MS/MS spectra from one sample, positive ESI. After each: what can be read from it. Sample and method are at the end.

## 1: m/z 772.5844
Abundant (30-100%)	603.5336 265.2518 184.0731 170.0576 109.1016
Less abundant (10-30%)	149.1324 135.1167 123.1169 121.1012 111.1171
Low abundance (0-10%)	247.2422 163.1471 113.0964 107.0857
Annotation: Low-mass fragments fit 149.1324 C11H17+, 135.1167 C10H15+, 123.1169 C9H15+, 113.0964 C7H13O+, 111.1171 C8H15+, 109.1016 C8H13+, 107.0857 C8H11+. Retention 8.0 min.

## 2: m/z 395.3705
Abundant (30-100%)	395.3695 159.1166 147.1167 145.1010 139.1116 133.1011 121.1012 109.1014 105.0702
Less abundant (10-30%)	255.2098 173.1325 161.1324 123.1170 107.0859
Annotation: Low-mass fragments fit 173.1325 C13H17+, 161.1324 C12H17+, 159.1166 C12H15+, 147.1167 C11H15+, 145.1010 C11H13+, 133.1011 C10H13+, 123.1170 C9H15+, 109.1014 C8H13+, 107.0859 C8H11+, 105.0702 C8H9+. Retention 8.0 min.

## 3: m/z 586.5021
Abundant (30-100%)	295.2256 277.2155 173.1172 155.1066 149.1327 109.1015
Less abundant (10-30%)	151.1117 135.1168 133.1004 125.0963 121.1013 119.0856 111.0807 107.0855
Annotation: Low-mass fragments fit 155.1066 C9H15O2+, 151.1117 C10H15O+, 149.1327 C11H17+, 135.1168 C10H15+, 133.1004 C10H13+, 125.0963 C8H13O+, 119.0856 C9H11+, 111.0807 C7H11O+, 109.1015 C8H13+, 107.0855 C8H11+. Retention 8.1 min.

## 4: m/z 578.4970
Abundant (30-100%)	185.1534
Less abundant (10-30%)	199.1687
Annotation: Not annotated. Retention 8.1 min.

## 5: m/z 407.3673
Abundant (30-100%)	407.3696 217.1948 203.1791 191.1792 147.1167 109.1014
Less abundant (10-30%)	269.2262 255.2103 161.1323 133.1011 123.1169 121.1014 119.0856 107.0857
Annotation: Low-mass fragments fit 161.1323 C12H17+, 147.1167 C11H15+, 133.1011 C10H13+, 123.1169 C9H15+, 119.0856 C9H11+, 109.1014 C8H13+, 107.0857 C8H11+. Retention 8.1 min.

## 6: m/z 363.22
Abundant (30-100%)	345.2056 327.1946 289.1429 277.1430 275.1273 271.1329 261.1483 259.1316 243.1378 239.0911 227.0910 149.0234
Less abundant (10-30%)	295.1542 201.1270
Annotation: No annotation. Retention 8.1 min.

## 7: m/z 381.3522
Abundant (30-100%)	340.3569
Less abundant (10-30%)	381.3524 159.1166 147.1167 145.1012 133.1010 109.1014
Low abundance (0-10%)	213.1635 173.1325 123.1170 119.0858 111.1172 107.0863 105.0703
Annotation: Low-mass fragments fit 173.1325 C13H17+, 159.1166 C12H15+, 147.1167 C11H15+, 145.1012 C11H13+, 133.1010 C10H13+, 123.1170 C9H15+, 111.1172 C8H15+, 109.1014 C8H13+, 107.0863 C8H11+, 105.0703 C8H9+. Retention 8.1 min.

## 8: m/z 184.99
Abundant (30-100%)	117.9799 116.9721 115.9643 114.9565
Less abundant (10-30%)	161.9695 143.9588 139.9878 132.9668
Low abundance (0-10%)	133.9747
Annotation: Reads as inorganic or metal-containing ion. Retention 8.1 min.

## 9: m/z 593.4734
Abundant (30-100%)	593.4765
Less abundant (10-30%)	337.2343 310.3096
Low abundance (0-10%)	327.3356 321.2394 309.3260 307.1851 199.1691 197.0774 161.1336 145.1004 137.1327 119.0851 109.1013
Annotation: Low-mass fragments fit 145.1004 C11H13+, 137.1327 C10H17+, 119.0851 C9H11+, 109.1013 C8H13+. Retention 8.2 min.

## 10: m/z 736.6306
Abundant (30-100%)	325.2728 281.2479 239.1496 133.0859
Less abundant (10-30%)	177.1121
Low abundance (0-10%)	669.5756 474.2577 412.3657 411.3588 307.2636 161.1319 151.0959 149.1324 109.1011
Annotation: Low-mass fragments fit 161.1319 C12H17+, 149.1324 C11H17+, 133.0859 C6H13O3+, 109.1011 C8H13+. Retention 8.2 min.

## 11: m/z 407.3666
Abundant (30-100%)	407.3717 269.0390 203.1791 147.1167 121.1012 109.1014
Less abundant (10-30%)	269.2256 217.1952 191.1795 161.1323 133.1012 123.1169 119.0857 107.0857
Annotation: Low-mass fragments fit 161.1323 C12H17+, 147.1167 C11H15+, 133.1012 C10H13+, 123.1169 C9H15+, 119.0857 C9H11+, 109.1014 C8H13+, 107.0857 C8H11+. Retention 8.2 min.

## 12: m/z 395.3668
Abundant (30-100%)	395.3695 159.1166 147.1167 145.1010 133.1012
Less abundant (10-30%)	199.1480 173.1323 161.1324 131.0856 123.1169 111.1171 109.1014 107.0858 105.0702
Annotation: Low-mass fragments fit 173.1323 C13H17+, 161.1324 C12H17+, 159.1166 C12H15+, 147.1167 C11H15+, 145.1010 C11H13+, 133.1012 C10H13+, 131.0856 C10H11+, 123.1169 C9H15+, 111.1171 C8H15+, 109.1014 C8H13+, 107.0858 C8H11+, 105.0702 C8H9+. Retention 8.2 min.

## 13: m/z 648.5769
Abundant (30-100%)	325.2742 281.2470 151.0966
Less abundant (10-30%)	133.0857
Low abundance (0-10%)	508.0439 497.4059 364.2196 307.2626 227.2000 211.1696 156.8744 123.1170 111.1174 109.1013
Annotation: Low-mass fragments fit 123.1170 C9H15+, 111.1174 C8H15+, 109.1013 C8H13+. Retention 8.3 min.

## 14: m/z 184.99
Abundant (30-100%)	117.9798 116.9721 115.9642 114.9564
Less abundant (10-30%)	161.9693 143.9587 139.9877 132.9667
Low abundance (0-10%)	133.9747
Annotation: Reads as inorganic or metal-containing ion. Retention 8.3 min.

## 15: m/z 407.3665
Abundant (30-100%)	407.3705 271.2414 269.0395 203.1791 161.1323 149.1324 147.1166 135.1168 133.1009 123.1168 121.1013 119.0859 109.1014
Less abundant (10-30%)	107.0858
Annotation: Low-mass fragments fit 161.1323 C12H17+, 149.1324 C11H17+, 147.1166 C11H15+, 135.1168 C10H15+, 133.1009 C10H13+, 123.1168 C9H15+, 119.0859 C9H11+, 109.1014 C8H13+, 107.0858 C8H11+. Retention 8.3 min.

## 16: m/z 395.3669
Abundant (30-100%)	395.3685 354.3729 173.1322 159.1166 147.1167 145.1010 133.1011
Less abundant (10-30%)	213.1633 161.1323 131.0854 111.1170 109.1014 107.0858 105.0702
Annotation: Low-mass fragments fit 173.1322 C13H17+, 161.1323 C12H17+, 159.1166 C12H15+, 147.1167 C11H15+, 145.1010 C11H13+, 133.1011 C10H13+, 131.0854 C10H11+, 111.1170 C8H15+, 109.1014 C8H13+, 107.0858 C8H11+, 105.0702 C8H9+. Retention 8.3 min.

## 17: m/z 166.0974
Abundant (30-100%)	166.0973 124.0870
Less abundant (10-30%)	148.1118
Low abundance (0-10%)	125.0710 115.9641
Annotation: Low-mass fragments fit 125.0710 C6H9N2O+. Retention 8.4 min.

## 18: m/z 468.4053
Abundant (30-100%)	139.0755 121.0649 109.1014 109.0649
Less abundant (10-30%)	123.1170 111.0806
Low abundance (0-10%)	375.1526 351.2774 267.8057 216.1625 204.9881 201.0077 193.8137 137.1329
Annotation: Low-mass fragments fit 137.1329 C10H17+, 123.1170 C9H15+, 121.0649 C8H9O+, 111.0806 C7H11O+, 109.1014 C8H13+, 109.0649 C7H9O+. Retention 8.4 min.

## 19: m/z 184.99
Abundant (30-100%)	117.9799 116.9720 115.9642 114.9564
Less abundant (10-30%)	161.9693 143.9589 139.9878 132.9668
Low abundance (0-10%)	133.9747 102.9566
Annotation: Reads as inorganic or metal-containing ion. Retention 8.4 min.

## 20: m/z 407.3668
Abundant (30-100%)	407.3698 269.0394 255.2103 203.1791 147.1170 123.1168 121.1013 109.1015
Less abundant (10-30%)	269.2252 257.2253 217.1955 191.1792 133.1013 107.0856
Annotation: Low-mass fragments fit 147.1170 C11H15+, 133.1013 C10H13+, 123.1168 C9H15+, 109.1015 C8H13+, 107.0856 C8H11+. Retention 8.4 min.

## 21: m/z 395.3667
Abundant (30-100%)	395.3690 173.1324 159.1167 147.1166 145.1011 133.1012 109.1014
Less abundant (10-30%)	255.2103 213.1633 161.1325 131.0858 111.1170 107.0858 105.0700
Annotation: Low-mass fragments fit 173.1324 C13H17+, 161.1325 C12H17+, 159.1167 C12H15+, 147.1166 C11H15+, 145.1011 C11H13+, 133.1012 C10H13+, 131.0858 C10H11+, 111.1170 C8H15+, 109.1014 C8H13+, 107.0858 C8H11+, 105.0700 C8H9+. Retention 8.4 min.

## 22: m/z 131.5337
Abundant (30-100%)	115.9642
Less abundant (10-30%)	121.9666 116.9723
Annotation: Reads as inorganic or metal-containing ion. Retention 8.4 min.

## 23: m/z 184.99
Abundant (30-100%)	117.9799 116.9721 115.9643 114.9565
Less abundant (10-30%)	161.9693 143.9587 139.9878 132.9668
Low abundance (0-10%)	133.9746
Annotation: Reads as inorganic or metal-containing ion. Retention 8.5 min.

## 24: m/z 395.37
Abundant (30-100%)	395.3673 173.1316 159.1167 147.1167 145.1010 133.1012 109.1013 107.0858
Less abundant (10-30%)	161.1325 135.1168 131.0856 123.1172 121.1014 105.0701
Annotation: Low-mass fragments fit 173.1316 C13H17+, 161.1325 C12H17+, 159.1167 C12H15+, 147.1167 C11H15+, 145.1010 C11H13+, 135.1168 C10H15+, 133.1012 C10H13+, 131.0856 C10H11+, 123.1172 C9H15+, 109.1013 C8H13+, 107.0858 C8H11+, 105.0701 C8H9+. Retention 8.5 min.

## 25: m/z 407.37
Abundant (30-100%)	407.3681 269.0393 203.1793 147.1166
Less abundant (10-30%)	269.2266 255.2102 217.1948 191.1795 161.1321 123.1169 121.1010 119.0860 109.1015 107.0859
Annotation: Low-mass fragments fit 161.1321 C12H17+, 147.1166 C11H15+, 123.1169 C9H15+, 119.0860 C9H11+, 109.1015 C8H13+, 107.0859 C8H11+. Retention 8.5 min.

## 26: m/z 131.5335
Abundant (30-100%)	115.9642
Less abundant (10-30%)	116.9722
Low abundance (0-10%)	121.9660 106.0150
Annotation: Reads as inorganic or metal-containing ion. Retention 8.5 min.

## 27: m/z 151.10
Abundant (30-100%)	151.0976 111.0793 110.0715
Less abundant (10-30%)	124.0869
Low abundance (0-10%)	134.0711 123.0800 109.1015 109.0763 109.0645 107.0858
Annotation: Low-mass fragments fit 109.1015 C8H13+, 109.0763 C6H9N2+, 107.0858 C8H11+. Retention 8.6 min.

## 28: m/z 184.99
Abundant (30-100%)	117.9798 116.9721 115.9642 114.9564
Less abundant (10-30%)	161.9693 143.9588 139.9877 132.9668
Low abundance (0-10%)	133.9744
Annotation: Reads as inorganic or metal-containing ion. Retention 8.6 min.

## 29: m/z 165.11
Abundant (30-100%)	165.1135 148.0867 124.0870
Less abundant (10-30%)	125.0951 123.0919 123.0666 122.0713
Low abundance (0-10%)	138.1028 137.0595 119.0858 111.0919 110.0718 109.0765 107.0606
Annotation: Low-mass fragments fit 111.0919 C6H11N2+. Retention 8.6 min.

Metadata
Mass spectrometer: qExactive
Study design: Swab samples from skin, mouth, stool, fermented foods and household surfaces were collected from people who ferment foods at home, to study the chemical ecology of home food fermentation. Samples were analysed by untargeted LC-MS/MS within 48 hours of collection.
Run details: method: C18 reversed phase, positive mode, QExactive, data-dependent MS/MS; run type: blank
Dataset: Fermentation Festival Samples GNPS
